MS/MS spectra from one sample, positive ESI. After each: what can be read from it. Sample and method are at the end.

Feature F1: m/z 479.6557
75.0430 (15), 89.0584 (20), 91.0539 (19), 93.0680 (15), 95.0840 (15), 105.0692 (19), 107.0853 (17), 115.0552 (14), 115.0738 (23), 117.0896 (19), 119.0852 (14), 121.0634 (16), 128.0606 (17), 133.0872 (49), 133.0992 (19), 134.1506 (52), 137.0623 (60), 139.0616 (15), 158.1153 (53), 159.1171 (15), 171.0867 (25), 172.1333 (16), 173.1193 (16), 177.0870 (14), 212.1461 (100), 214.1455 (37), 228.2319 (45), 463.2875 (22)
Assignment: Low-mass fragments fit 172.1333 C9H18NO2+, 139.0616 C5H7N4O+, 119.0852 C9H11+, 107.0853 C8H11+, 91.0539 C7H7+. Retention time: 6.4 min.

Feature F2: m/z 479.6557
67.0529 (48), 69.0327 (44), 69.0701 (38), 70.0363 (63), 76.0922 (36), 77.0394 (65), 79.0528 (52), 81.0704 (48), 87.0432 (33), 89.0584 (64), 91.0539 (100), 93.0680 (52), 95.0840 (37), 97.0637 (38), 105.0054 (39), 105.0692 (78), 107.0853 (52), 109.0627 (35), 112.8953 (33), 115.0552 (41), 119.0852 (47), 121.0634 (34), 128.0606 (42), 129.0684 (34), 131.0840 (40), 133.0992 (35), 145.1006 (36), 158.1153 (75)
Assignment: Low-mass fragments fit 119.0852 C9H11+, 107.0853 C8H11+, 91.0539 C7H7+, 81.0704 C6H9+, 69.0701 C5H9+. Retention time: 6.4 min.

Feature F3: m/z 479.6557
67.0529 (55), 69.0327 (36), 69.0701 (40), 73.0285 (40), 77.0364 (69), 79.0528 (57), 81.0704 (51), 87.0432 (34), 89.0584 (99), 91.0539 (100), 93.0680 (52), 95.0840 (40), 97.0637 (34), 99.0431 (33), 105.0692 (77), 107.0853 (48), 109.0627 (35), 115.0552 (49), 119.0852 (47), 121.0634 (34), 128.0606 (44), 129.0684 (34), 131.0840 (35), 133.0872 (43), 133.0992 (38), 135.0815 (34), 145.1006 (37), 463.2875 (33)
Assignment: Low-mass fragments fit 119.0852 C9H11+, 107.0853 C8H11+, 91.0539 C7H7+, 81.0704 C6H9+, 73.0285 C3H5O2+, 69.0701 C5H9+. Retention time: 6.4 min.

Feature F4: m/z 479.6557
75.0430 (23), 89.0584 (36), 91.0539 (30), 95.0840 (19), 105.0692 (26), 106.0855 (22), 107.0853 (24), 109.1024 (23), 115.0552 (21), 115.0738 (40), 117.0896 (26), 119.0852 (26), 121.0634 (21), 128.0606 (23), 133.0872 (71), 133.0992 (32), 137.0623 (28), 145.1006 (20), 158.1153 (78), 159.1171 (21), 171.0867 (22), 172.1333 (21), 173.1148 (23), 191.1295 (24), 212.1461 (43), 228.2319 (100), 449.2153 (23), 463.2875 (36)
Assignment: Low-mass fragments fit 172.1333 C9H18NO2+, 119.0852 C9H11+, 107.0853 C8H11+, 91.0539 C7H7+. Retention time: 6.4 min.

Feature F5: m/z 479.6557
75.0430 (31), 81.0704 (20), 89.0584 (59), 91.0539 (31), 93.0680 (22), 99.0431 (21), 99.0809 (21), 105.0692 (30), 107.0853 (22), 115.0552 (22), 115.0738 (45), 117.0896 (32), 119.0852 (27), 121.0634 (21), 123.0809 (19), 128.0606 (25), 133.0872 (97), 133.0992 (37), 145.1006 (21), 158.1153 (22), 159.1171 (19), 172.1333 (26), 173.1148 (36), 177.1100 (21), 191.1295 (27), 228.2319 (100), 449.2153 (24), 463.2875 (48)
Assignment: Low-mass fragments fit 172.1333 C9H18NO2+, 159.1171 C12H15+, 123.0809 C8H11O+, 119.0852 C9H11+, 107.0853 C8H11+, 99.0809 C6H11O+, 91.0539 C7H7+, 81.0704 C6H9+. Retention time: 6.4 min.

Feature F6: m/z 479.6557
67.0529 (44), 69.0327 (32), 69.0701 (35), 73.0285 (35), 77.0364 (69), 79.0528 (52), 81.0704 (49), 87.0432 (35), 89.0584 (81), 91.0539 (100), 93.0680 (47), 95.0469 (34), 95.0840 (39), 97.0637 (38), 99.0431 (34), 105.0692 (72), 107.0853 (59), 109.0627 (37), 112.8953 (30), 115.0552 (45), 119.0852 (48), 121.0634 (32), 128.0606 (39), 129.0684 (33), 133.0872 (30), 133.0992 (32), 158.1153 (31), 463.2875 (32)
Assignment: Low-mass fragments fit 119.0852 C9H11+, 107.0853 C8H11+, 91.0539 C7H7+, 81.0704 C6H9+, 73.0285 C3H5O2+, 69.0701 C5H9+. Retention time: 6.4 min.

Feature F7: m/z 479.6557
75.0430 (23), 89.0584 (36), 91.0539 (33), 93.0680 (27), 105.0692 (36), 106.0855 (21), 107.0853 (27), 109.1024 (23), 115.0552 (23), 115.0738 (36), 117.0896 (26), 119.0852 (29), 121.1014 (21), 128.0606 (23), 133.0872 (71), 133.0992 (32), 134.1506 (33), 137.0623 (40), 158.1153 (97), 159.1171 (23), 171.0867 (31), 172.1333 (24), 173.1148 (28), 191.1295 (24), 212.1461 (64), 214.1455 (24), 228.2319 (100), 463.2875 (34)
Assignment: Low-mass fragments fit 172.1333 C9H18NO2+, 121.1014 C9H13+, 119.0852 C9H11+, 107.0853 C8H11+, 91.0539 C7H7+. Retention time: 6.4 min.

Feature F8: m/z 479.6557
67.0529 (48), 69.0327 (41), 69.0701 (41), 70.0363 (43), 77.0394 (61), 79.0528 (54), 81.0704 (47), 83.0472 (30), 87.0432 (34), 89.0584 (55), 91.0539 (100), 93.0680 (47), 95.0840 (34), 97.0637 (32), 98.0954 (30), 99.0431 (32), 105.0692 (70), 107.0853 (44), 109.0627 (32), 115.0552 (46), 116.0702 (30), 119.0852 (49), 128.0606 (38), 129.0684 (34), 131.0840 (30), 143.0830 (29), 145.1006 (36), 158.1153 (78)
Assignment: Low-mass fragments fit 119.0852 C9H11+, 107.0853 C8H11+, 91.0539 C7H7+, 81.0704 C6H9+, 69.0701 C5H9+. Retention time: 6.4 min.

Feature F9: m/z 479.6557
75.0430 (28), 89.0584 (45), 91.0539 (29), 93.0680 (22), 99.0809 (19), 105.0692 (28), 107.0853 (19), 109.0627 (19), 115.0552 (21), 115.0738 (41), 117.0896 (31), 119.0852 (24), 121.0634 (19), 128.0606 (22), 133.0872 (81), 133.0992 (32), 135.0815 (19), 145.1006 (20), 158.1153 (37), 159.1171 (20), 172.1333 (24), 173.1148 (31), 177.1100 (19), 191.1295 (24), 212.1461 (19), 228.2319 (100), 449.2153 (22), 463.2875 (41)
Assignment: Low-mass fragments fit 172.1333 C9H18NO2+, 159.1171 C12H15+, 119.0852 C9H11+, 107.0853 C8H11+, 99.0809 C6H11O+, 91.0539 C7H7+. Retention time: 6.4 min.

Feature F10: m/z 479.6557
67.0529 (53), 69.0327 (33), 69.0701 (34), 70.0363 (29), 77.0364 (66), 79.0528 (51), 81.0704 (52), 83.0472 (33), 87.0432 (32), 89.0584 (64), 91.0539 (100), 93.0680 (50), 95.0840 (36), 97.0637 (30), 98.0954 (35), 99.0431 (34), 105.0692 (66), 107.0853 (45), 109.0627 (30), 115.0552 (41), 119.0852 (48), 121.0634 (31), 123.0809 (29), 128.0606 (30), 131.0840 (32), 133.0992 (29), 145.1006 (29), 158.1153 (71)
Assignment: Low-mass fragments fit 123.0809 C8H11O+, 119.0852 C9H11+, 107.0853 C8H11+, 91.0539 C7H7+, 81.0704 C6H9+, 69.0701 C5H9+. Retention time: 6.4 min.

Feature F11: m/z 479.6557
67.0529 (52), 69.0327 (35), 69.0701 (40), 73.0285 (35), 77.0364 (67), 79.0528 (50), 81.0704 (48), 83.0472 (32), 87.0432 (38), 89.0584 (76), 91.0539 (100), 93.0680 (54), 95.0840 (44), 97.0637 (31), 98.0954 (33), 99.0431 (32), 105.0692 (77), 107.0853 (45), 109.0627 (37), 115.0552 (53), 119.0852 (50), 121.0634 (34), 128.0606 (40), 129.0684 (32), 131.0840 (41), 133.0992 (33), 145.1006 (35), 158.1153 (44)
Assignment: Low-mass fragments fit 119.0852 C9H11+, 107.0853 C8H11+, 91.0539 C7H7+, 81.0704 C6H9+, 73.0285 C3H5O2+, 69.0701 C5H9+. Retention time: 6.4 min.

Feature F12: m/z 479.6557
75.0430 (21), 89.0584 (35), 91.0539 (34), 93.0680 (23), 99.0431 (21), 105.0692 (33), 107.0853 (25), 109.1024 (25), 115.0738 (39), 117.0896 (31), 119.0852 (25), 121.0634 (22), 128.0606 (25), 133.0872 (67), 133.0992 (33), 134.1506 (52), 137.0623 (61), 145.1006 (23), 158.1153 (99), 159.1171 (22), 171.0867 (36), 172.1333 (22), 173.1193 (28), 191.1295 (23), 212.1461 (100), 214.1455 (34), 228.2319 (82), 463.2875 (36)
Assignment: Low-mass fragments fit 172.1333 C9H18NO2+, 119.0852 C9H11+, 107.0853 C8H11+, 91.0539 C7H7+. Retention time: 6.4 min.

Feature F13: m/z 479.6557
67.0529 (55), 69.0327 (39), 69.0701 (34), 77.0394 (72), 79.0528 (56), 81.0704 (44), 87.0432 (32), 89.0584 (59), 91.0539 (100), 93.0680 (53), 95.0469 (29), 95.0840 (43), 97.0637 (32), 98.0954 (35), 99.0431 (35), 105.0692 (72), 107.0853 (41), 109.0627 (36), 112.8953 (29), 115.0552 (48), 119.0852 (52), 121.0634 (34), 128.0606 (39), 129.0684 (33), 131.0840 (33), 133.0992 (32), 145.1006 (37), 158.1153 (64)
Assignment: Low-mass fragments fit 119.0852 C9H11+, 107.0853 C8H11+, 91.0539 C7H7+, 81.0704 C6H9+, 69.0701 C5H9+. Retention time: 6.4 min.

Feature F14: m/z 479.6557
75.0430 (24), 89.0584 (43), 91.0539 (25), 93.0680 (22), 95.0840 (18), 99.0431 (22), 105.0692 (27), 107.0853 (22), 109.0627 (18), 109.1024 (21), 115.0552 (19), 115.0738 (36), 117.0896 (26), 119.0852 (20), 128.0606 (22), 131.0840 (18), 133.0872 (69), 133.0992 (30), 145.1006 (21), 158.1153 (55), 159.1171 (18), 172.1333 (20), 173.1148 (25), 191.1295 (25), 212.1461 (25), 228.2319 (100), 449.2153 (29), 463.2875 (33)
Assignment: Low-mass fragments fit 172.1333 C9H18NO2+, 119.0852 C9H11+, 107.0853 C8H11+, 91.0539 C7H7+. Retention time: 6.4 min.

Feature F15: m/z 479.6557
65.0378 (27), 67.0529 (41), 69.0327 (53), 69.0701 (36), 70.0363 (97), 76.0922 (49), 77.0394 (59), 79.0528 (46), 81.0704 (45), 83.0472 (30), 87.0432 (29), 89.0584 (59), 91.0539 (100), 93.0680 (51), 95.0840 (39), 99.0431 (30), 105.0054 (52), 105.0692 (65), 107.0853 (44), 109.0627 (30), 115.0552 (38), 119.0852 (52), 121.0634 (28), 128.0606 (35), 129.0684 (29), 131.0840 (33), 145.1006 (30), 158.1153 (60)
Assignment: Low-mass fragments fit 119.0852 C9H11+, 107.0853 C8H11+, 91.0539 C7H7+, 81.0704 C6H9+, 69.0701 C5H9+. Retention time: 6.4 min.

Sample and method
Species named by the depositors: Water
Material: river water passive sampler extract
Method: in-house method, reversed-phase LC-HRMS
